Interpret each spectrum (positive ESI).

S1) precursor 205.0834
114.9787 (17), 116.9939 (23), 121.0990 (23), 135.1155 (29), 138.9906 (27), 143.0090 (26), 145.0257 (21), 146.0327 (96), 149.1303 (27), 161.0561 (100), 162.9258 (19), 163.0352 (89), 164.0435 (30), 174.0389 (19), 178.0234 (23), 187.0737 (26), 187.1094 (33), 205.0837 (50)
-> Losses from the precursor: H2O to 187.0737, C3H6 to 163.0352. Ion formula probably C10H14NaO3+. The call may need more than this one scan. Retention 1.9 min.

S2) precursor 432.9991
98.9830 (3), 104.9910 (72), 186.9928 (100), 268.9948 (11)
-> Likely salt cluster ion: C10H15O10Na6+. Retention 3.2 min.

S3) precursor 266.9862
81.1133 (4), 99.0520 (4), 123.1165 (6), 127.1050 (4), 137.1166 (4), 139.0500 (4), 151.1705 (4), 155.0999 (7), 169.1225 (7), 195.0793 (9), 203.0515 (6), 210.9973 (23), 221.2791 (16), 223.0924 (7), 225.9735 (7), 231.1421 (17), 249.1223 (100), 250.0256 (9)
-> Likely inorganic or metal-containing ion. This scan alone may not settle the call. Retention 2.1 min.

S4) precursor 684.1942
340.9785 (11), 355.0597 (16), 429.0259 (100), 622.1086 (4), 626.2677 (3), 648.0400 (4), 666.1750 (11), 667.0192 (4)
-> Likely siloxane background ion. This scan alone may not settle the call. Retention 4.2 min.

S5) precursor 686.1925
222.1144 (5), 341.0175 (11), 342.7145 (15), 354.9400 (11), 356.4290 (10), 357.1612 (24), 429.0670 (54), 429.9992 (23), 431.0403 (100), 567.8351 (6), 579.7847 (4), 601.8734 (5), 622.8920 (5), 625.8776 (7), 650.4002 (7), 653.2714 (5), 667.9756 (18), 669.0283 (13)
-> Formula: undetermined. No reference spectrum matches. Retention 2.2 min.

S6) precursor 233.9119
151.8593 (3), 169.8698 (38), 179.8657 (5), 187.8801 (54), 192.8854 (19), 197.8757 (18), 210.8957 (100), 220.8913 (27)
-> Likely inorganic or metal-containing ion. Retention 2.0 min.

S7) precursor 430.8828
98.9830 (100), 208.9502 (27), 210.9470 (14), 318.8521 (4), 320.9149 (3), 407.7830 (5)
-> Likely inorganic or metal-containing ion. Retention 2.1 min.

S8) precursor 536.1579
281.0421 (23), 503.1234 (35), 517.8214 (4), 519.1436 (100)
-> Likely siloxane background ion. This scan alone may not settle the call. Retention 2.5 min.

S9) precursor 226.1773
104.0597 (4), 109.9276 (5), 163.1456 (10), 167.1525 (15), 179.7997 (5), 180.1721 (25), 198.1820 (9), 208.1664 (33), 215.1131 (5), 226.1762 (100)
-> Losses from the precursor: H2O to 208.1664, CO to 198.1820, CH2O2 to 180.1721. Formula: undetermined. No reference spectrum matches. Retention 3.9 min.

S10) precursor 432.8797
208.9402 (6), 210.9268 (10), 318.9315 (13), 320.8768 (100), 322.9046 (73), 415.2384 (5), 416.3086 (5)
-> Likely inorganic or metal-containing ion. Retention 4.4 min.

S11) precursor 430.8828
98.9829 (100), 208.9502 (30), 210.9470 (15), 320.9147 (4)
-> Likely inorganic or metal-containing ion. Retention 3.4 min.

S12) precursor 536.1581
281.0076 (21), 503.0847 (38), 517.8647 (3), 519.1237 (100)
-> Likely siloxane background ion. This scan alone may not settle the call. Retention 4.0 min.

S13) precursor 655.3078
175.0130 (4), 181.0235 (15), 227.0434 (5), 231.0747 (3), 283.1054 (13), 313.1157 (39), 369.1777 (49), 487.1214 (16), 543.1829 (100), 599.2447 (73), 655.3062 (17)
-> Losses from the precursor: C4H8 to 599.2447. Ranked ion formulas (unconfirmed): C31H47N2O13+ 0.10. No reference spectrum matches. Retention 2.9 min.

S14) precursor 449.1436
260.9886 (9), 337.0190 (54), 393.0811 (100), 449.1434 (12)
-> Losses from the precursor: C4H8 to 393.0811. Ranked ion formulas (unconfirmed): C22H25O10+ 0.84. Assuming C22H25O10+: fragment formulas: 393.0811 C18H17O10+, 337.0190 C14H9O10+. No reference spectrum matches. Retention 2.8 min.

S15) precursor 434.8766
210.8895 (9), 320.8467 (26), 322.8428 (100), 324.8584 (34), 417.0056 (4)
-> Likely inorganic or metal-containing ion. Retention 3.6 min.

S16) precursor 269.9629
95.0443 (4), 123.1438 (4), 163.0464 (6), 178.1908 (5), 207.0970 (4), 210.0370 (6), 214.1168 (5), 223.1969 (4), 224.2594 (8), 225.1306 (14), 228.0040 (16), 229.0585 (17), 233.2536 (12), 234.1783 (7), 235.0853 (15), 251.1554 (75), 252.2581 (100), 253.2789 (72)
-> Likely inorganic or metal-containing ion. This scan alone may not settle the call. Retention 2.3 min.

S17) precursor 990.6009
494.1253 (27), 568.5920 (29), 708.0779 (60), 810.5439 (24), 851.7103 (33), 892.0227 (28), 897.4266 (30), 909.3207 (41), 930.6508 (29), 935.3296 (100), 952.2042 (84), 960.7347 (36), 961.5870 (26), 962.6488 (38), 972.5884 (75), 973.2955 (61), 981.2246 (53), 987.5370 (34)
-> Losses from the precursor: H2O to 972.5884. Ion formula probably C54H85N3NaO12+. Another ion of the same compound would help confirm this. Some main peaks are unassigned, so the spectrum may be mixed. Retention 2.9 min.

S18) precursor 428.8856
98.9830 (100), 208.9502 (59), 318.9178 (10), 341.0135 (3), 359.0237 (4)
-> Likely inorganic or metal-containing ion. Retention 3.4 min.

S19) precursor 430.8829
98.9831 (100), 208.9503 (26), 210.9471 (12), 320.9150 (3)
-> Likely inorganic or metal-containing ion. Retention 4.5 min.

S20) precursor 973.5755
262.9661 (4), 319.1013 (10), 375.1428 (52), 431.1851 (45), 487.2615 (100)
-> Ion formula probably C54H82N2NaO12+. This scan alone may not settle the call. Retention 2.7 min.

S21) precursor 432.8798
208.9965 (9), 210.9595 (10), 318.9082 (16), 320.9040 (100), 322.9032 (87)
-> Likely inorganic or metal-containing ion. Retention 2.2 min.

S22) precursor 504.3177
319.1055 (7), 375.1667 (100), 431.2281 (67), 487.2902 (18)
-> Losses from the precursor: NH3 to 487.2902. Ranked ion formulas (unconfirmed): C25H46NO9+ 0.79. The first would be C25H42O9 as [M+NH4]+. Assuming C25H46NO9+: main product ions: 487.2902 C25H43O9+, 431.2281 C21H35O9+, 375.1667 C17H27O9+. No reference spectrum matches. Retention 2.7 min.

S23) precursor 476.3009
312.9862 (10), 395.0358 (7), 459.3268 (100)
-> Ion formula probably C27H42NO6+. Some main peaks are unassigned, so the spectrum may be mixed. Retention 3.2 min.

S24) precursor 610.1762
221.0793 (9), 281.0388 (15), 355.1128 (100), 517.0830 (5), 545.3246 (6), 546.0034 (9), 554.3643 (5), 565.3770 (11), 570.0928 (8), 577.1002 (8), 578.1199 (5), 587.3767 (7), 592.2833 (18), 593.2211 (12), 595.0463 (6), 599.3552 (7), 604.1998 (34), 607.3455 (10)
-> Ion formula probably C27H32NO15+. Retention 2.7 min.

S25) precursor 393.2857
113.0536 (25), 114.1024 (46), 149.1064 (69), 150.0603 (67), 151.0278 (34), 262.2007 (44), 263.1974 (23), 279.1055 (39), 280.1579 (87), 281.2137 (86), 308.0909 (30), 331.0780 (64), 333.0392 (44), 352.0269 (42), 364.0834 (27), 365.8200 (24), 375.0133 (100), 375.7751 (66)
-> Low-mass fragments fit 149.1064 C9H13N2+, 114.1024 C5H12N3+. Formula: undetermined. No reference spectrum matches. Retention 2.0 min.

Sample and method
Sample origin: Homo sapiens
Mass spectrometer: LTQ Orbitrap Velos
Treatment: mock infection
Time: 48 h
Strain: Calu-3
Material: cultured lung cells, lipid extract
Extract: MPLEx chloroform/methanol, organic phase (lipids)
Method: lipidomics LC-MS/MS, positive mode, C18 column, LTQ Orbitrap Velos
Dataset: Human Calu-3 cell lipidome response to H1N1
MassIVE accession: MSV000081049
